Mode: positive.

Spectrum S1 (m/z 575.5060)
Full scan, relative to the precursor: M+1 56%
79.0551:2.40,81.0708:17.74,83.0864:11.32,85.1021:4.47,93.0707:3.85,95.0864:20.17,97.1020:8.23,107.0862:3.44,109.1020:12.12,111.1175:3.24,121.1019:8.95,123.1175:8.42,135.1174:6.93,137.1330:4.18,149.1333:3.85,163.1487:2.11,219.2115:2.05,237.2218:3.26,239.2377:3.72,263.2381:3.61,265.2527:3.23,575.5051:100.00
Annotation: Ion C37H67O4+, likely [M+H-H2O]+ of C37H68O5; structure open. Elutes at 16.4 min. CE 25.
Peaks:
  79.0551 = C6H7+
  81.0708 = C6H9+
  83.0864 = C6H11+
  85.1021 = C6H13+
  93.0707 = C7H9+
  95.0864 = C7H11+
  97.1020 = C7H13+
  107.0862 = C8H11+
  109.1020 = C8H13+
  111.1175 = C8H15+
  121.1019 = C9H13+
  123.1175 = C9H15+
  135.1174 = C10H15+
  137.1330 = C10H17+
  149.1333 = C11H17+
  163.1487 = C12H19+
  263.2381 = C18H31O+
  575.5051 = C37H67O4+ (precursor)

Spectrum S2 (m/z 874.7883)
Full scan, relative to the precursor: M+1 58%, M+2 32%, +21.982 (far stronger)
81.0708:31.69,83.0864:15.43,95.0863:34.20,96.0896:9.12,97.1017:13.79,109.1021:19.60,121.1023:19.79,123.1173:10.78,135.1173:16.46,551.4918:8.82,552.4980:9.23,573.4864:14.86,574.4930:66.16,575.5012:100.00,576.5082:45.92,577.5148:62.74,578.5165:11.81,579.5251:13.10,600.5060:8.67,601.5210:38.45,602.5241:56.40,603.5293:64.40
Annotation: Composition C55H104NO6+; not identified further. Elutes at 16.4 min. CE 25.

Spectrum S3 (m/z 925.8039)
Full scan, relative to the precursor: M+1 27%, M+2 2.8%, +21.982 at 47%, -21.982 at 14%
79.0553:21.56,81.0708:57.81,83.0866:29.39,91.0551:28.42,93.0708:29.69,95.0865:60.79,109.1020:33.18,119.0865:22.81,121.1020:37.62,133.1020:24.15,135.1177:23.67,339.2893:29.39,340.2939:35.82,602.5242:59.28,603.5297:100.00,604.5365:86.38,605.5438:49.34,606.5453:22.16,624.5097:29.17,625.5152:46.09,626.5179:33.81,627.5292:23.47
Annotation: Ion formula probably C58H105N2O6+. This ion alone may not settle the call. Elutes at 16.4 min. CE 25.
Peaks:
  79.0553 = C6H7+
  81.0708 = C6H9+
  83.0866 = C6H11+
  91.0551 = C7H7+
  93.0708 = C7H9+
  95.0865 = C7H11+
  109.1020 = C8H13+
  119.0865 = C9H11+
  121.1020 = C9H13+
  133.1020 = C10H13+
  135.1177 = C10H15+
  604.5365 = C38H70NO4+
  605.5438 = C41H69N2O+
  624.5097 = C36H68N2O6+•
  626.5179 = C40H68NO4+
  627.5292 = C40H69NO4+•

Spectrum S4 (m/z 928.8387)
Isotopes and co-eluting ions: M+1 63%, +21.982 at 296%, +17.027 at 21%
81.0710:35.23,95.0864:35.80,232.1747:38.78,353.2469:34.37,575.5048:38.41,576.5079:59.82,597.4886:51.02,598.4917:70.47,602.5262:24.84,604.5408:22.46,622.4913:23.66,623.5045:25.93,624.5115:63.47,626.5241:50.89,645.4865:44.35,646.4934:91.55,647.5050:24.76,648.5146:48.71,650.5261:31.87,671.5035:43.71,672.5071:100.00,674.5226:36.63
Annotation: Ion formula probably C59H110NO6+. Elutes at 16.5 min. CE 25.

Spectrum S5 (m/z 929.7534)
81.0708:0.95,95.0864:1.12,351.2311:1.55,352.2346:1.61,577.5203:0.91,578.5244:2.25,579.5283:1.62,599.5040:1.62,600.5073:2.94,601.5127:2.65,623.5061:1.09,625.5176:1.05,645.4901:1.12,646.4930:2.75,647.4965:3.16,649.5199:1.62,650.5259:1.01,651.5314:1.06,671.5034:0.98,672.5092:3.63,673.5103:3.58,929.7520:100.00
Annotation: Ion formula probably C59H100NaO6+. What was isolated is the M+2 isotope of that ion. The spectrum may be mixed. Elutes at 16.5 min. CE 25.

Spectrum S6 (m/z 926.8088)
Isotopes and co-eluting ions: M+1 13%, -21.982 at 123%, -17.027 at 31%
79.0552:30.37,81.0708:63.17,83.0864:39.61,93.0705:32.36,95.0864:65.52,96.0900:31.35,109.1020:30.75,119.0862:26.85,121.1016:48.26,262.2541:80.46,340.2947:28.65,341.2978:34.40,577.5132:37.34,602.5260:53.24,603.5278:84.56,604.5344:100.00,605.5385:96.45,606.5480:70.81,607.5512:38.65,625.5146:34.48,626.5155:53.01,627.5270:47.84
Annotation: Ion formula probably C59H106NO6+. What was isolated is the M+2 isotope of that ion. Elutes at 16.5 min. CE 25.

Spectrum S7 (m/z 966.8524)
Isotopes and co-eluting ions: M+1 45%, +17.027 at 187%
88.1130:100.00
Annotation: Ion formula probably C60H113NNaO6+. This ion alone may not settle the call. Elutes at 16.6 min. CE 25.
Peaks:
  88.1130 = C5H14N+

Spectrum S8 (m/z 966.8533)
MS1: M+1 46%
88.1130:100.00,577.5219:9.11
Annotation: Ion formula probably C62H112NO6+. A better scan would help confirm this. Elutes at 16.4 min. CE 25.
Peaks:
  577.5219 = C37H69O4+

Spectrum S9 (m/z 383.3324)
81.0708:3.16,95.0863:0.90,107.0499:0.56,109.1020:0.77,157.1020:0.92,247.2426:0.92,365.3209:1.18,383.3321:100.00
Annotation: [M+H]+ of C27H42O; best candidate, uncertain: 3,5-cholestadien-7-one, CC(C)CCCC(C)C1CCC2C3C(=O)C=C4C=CCCC4(C)C3CCC12C. Class: Steroids and steroid derivatives. Elutes at 16.6 min. CE 25.
Chance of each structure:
  3,5-cholestadien-7-one, CC(C)CCCC(C)C1CCC2C3C(=O)C=C4C=CCCC4(C)C3CCC12C as [M+H]+: 0.51
  CC(C)CCCC(C)C1CCC2C3=CC=C4CC(=O)CCC4(C)C3CCC21C as [M+H]+: 0.13
  7-Oxocholesterol, CC(C)CCCC(C)C1CCC2C3C(=O)C=C4CC(O)CCC4(C)C3CCC12C as [M+H-H2O]+: 0.04
  CC(C)CCCC(C)C1CCC2C3C(C=O)=C4C=CCCC4(C)C3CCC12C as [M+H]+: 0.04
  none of these: 0.28
Peaks:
  81.0708 = C6H9+
  95.0863 = C7H11+
  107.0499 = C7H7O+
  109.1020 = C8H13+
  157.1020 = C12H13+
  383.3321 = C27H43O+ (precursor)

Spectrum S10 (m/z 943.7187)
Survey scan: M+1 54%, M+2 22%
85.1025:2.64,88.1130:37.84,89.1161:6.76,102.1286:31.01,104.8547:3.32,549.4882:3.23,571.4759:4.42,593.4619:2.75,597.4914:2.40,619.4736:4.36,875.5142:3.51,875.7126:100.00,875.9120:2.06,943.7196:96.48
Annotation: Composition C59H100KO6+; not identified further. This ion alone may not settle the call. Elutes at 16.4 min. CE 25.

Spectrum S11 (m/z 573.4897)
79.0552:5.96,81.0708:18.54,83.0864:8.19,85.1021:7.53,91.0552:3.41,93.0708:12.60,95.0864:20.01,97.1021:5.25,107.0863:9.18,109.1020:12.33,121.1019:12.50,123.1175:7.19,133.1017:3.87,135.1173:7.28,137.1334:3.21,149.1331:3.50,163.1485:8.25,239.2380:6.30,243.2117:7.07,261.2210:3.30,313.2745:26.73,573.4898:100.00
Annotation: Ion formula probably C37H65O4+. Elutes at 16.6 min. CE 25.
Peaks:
  79.0552 = C6H7+
  81.0708 = C6H9+
  83.0864 = C6H11+
  85.1021 = C6H13+
  91.0552 = C7H7+
  93.0708 = C7H9+
  95.0864 = C7H11+
  97.1021 = C7H13+
  107.0863 = C8H11+
  109.1020 = C8H13+
  121.1019 = C9H13+
  123.1175 = C9H15+
  133.1017 = C10H13+
  135.1173 = C10H15+
  137.1334 = C10H17+
  149.1331 = C11H17+
  163.1485 = C12H19+
  239.2380 = C16H31O+
  243.2117 = C18H27+
  573.4898 = C37H65O4+ (precursor)

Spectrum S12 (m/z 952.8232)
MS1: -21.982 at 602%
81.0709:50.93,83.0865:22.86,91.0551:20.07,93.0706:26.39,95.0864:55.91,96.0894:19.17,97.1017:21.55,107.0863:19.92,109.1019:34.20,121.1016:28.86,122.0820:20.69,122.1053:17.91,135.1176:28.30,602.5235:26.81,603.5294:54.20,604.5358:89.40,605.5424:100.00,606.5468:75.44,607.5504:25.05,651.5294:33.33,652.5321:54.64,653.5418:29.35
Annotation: Ion formula probably C61H108NO6+. What was isolated is the M+2 isotope of that ion. Elutes at 16.5 min. CE 25.

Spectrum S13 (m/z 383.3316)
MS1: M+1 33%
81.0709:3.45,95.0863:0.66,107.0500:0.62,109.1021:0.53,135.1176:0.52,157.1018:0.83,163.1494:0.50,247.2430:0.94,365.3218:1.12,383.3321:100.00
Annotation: [M+H]+ of C27H42O; best candidate, uncertain: 3,5-cholestadien-7-one, CC(C)CCCC(C)C1CCC2C3C(=O)C=C4C=CCCC4(C)C3CCC12C. Class: Steroids and steroid derivatives. Elutes at 16.4 min. CE 25.
Chance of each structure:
  3,5-cholestadien-7-one, CC(C)CCCC(C)C1CCC2C3C(=O)C=C4C=CCCC4(C)C3CCC12C as [M+H]+: 0.51
  CC(C)CCCC(C)C1CCC2C3=CC=C4CC(=O)CCC4(C)C3CCC21C as [M+H]+: 0.13
  7-Oxocholesterol, CC(C)CCCC(C)C1CCC2C3C(=O)C=C4CC(O)CCC4(C)C3CCC12C as [M+H-H2O]+: 0.04
  CC(C)CCCC(C)C1CCC2C3C(C=O)=C4C=CCCC4(C)C3CCC12C as [M+H]+: 0.04
  none of these: 0.28
Peaks:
  81.0709 = C6H9+
  95.0863 = C7H11+
  107.0500 = C7H7O+
  109.1021 = C8H13+
  135.1176 = C10H15+
  157.1018 = C12H13+
  163.1494 = C12H19+
  247.2430 = C18H31+
  365.3218 = C27H41+ loss of H2O
  383.3321 = C27H43O+ (precursor)

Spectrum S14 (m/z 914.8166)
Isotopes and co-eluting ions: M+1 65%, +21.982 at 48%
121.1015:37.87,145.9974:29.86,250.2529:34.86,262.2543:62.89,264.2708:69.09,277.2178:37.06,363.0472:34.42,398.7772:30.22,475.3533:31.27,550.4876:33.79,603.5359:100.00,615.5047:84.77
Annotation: Composition C58H108NO6+; not identified further. A better scan would help confirm this. Elutes at 16.5 min. CE 25.
Peaks:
  121.1015 = C9H13+
  262.2543 = C18H32N+
  264.2708 = C18H34N+
  277.2178 = C18H29O2+
  550.4876 = C34H64NO4+
  615.5047 = C39H67O5+

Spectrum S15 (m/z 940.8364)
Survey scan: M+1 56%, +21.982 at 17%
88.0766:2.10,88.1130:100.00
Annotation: Ion formula probably C60H110NO6+. Elutes at 16.4 min. CE 25.

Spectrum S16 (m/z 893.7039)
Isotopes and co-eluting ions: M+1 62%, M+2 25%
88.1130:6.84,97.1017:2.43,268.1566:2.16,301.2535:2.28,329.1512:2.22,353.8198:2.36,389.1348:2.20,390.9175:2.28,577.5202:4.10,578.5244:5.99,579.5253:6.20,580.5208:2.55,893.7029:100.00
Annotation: Composition C55H98KO6+; not identified further. This ion alone may not settle the call. Elutes at 16.5 min. CE 25.

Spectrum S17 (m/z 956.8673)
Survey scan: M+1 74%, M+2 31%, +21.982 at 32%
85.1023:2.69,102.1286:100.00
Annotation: Ion formula probably C61H114NO6+. Elutes at 16.6 min. CE 25.

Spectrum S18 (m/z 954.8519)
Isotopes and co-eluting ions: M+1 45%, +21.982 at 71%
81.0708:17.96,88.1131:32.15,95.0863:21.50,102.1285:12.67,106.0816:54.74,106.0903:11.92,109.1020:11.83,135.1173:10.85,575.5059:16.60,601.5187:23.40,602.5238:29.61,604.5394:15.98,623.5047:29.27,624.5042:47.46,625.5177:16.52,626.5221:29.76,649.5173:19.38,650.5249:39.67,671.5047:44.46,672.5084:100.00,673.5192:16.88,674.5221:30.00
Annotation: Ion formula probably C61H112NO6+. A better scan would help confirm this. Elutes at 16.5 min. CE 25.

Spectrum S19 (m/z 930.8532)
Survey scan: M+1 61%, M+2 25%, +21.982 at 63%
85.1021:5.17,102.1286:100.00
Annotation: Ion formula probably C59H112NO6+. Elutes at 16.4 min. CE 25.
Peaks:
  85.1021 = C6H13+

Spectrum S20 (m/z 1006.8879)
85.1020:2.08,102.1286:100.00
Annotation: Ion formula probably C65H116NO6+. Elutes at 16.5 min. CE 25.

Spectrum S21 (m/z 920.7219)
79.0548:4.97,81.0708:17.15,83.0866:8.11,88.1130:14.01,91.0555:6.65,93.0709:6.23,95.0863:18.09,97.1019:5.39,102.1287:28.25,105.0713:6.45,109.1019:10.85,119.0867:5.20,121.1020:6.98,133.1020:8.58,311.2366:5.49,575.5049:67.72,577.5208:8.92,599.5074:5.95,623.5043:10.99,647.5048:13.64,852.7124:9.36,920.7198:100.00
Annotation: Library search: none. No formula scored well. Low-mass fragments fit 133.1020 C10H13+, 121.1020 C9H13+, 119.0867 C9H11+, 109.1019 C8H13+, 105.0713 C8H9+, 102.1287 C6H16N+, 97.1019 C7H13+, 95.0863 C7H11+, 93.0709 C7H9+, 91.0555 C7H7+, 88.1130 C5H14N+, 83.0866 C6H11+, 81.0708 C6H9+, 79.0548 C6H7+. Elutes at 16.6 min. CE 25.

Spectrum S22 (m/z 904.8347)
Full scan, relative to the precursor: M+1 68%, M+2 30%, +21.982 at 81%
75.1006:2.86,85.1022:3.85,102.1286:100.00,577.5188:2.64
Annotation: Ion formula probably C57H110NO6+. Elutes at 16.4 min. CE 25.

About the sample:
Source: Mus musculus
Instrument: Thermo Q Exactive Plus Orbitrap
Genotype: LBP overexpression knock-in (LBP KI/KI)
Treatment: high-fat diet
Time: 16 weeks
Material: liver
Method: positive mode, reversed phase C18
This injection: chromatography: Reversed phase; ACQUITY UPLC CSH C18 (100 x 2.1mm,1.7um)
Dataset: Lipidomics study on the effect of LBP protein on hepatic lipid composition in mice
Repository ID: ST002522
